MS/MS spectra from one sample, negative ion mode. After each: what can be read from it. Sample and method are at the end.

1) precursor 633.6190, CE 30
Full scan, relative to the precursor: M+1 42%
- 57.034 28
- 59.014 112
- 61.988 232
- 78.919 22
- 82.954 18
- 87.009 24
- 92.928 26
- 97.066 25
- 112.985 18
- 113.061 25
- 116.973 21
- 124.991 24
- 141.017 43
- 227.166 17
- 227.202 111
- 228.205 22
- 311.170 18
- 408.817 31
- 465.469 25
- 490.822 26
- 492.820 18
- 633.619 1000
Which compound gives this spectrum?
By mass alone: 113.061 C6H9O2-, 97.066 C6H9O-, 87.009 C3H3O3-, 59.014 C2H3O2-, 57.034 C3H5O-. RT 643 s.

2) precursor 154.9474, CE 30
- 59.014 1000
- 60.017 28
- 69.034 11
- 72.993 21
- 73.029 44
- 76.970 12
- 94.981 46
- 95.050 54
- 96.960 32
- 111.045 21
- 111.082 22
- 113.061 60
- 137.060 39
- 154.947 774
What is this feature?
Not annotated. The spectrum may be mixed. RT 643 s.

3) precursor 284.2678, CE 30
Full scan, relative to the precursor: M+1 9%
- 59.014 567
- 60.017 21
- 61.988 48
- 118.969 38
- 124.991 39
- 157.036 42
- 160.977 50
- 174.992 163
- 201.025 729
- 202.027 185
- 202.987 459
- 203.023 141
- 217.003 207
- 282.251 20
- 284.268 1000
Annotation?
Ion formula C18H35O2-; adduct and structure open. What was isolated is the M+1 isotope of that ion. RT 644 s.

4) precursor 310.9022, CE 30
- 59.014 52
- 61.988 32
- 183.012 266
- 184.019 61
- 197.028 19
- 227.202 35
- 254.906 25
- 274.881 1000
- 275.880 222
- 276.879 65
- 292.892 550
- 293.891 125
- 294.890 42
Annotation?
Likely inorganic or metal-containing ion. Estimated probability 0.80. The spectrum may be mixed. RT 645 s.

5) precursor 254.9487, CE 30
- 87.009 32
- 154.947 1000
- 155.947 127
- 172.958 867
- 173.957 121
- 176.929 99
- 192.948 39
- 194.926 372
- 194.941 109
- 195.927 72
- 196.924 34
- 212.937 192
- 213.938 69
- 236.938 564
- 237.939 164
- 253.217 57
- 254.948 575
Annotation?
Likely inorganic or metal-containing ion. Estimated probability 0.80. The spectrum may be mixed. RT 645 s.

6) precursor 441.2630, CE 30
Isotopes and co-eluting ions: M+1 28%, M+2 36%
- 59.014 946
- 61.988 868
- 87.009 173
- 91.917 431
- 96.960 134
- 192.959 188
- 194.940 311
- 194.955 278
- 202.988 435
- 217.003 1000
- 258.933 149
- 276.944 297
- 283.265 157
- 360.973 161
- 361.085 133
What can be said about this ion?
By mass alone: 87.009 C3H3O3-, 59.014 C2H3O2-. RT 645 s.

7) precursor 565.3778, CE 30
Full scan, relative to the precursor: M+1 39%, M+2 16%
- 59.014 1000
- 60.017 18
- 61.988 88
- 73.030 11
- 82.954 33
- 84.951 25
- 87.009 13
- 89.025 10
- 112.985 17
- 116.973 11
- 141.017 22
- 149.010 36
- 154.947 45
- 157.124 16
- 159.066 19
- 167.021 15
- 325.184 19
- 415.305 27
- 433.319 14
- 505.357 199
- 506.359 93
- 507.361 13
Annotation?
Precursor loses C2H4O2 to 505.357. By mass alone: 59.014 C2H3O2-. RT 646 s.

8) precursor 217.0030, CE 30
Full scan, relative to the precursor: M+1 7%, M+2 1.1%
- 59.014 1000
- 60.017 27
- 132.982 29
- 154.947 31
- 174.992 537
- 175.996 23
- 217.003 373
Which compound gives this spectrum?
Precursor loses C2H2O to 174.992. By mass alone: 59.014 C2H3O2-. RT 646 s.

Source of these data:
Species: Homo sapiens
MS platform: Thermo Q Exactive Orbitrap
Preparation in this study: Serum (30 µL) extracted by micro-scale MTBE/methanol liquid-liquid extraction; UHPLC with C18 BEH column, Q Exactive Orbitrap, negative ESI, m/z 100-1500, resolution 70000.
Material: blood serum
Clinical group: treatment-resistant depression
Run details: treatment: D; chromatography: Reversed phase; ACQUITY UPLC BEH C18 (50 x 2.1 mm, 1.7 µm)
Project: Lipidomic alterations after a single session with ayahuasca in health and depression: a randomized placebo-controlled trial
